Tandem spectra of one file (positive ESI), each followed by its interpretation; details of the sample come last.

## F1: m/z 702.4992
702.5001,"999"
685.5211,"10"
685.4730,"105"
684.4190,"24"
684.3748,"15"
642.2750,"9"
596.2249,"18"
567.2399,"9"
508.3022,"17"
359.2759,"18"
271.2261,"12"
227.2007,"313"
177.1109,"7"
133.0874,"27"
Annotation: Best ion formula, uncertain: C34H72NO13+. The call may need more than this one scan. Observed at 1.3 min.
Assigned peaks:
- 227.2007: C14H27O2+
- 359.2759: C27H35+
- 685.4730: C34H69O13+
- 702.5001: C34H72NO13+ (precursor)
Ranked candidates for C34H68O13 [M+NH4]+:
- CCCCCCCCCCCC(=O)OCCOCCOCCOCCOCCOCCOCCOCCOCCOCCOCCO, p=0.39
- not listed, p=0.61

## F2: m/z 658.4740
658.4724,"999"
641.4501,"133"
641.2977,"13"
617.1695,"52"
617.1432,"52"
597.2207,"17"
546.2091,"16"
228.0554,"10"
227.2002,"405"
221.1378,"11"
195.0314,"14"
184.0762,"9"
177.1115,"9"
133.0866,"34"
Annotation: Likely CCCCCCCCCCCC(=O)OCCOCCOCCOCCOCCOCCOCCOCCOCCOCCO or a close isomer (C32H64O12, [M+NH4]+). Likely class: Fatty Acyls. Observed at 1.3 min.
Assigned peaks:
- 133.0866: C6H13O3+
- 227.2002: C14H27O2+
- 641.4501: C32H65O12+
- 658.4724: C32H68NO12+ (precursor)
Ranked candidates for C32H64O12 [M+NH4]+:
- CCCCCCCCCCCC(=O)OCCOCCOCCOCCOCCOCCOCCOCCOCCOCCO, p=0.71
- not listed, p=0.29

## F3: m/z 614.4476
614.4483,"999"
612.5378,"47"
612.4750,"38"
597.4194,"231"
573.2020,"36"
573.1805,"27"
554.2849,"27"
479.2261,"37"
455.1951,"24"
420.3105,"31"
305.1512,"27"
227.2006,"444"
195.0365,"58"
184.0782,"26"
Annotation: [M+NH4]+ of C30H60O11; a weak lead is CCCCCCCCCCCC(=O)OCCOCCOCCOCCOCCOCCOCCOCCOCCO or something close to it. Observed at 1.4 min.
Assigned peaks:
- 227.2006: C14H27O2+
- 597.4194: C30H61O11+
- 614.4483: C30H64NO11+ (precursor)
Ranked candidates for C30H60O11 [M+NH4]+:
- CCCCCCCCCCCC(=O)OCCOCCOCCOCCOCCOCCOCCOCCOCCO, p=0.57
- not listed, p=0.43

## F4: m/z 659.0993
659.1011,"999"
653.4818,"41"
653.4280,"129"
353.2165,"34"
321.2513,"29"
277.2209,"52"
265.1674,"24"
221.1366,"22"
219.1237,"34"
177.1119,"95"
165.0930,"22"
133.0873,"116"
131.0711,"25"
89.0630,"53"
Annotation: Small ions: 131.0711 C6H11O3+. No confident formula. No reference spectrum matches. Observed at 0.8 min.

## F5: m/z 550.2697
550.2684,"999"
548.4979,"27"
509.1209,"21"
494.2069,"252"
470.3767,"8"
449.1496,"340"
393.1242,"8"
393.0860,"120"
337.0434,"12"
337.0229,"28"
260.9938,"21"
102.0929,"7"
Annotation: Losses from the precursor: C4H8 to 494.2069. Formula candidates: C34H36N3O4+, score 0.08. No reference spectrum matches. Observed at 1.0 min.

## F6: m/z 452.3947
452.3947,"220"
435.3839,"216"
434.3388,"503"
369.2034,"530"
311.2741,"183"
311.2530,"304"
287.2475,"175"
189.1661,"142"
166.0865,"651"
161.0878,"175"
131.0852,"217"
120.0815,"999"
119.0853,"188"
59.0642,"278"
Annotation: Small ions: 131.0852 C10H11+, 120.0815 C8H10N+, 119.0853 C9H11+. Possible markers: 120.0815 (phenylalanine immonium). No confident formula. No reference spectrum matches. Observed at 1.5 min.

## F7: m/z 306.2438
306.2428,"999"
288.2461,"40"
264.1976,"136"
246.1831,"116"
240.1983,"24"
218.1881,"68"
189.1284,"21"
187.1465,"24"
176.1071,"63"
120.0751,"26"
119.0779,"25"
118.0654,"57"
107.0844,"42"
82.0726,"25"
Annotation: Composition C19H32NO2+; not identified further. Observed at 1.3 min.

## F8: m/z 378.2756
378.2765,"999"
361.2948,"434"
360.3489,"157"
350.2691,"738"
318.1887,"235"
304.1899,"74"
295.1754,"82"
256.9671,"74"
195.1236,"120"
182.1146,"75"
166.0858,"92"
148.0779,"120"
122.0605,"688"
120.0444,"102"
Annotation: Small ions: 122.0605 C7H8NO+. No confident formula. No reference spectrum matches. Observed at 1.5 min.

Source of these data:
Organism listed for the study: Homo sapiens/Rattus norvegicus
This injection: method: QTOF positive mode
Title: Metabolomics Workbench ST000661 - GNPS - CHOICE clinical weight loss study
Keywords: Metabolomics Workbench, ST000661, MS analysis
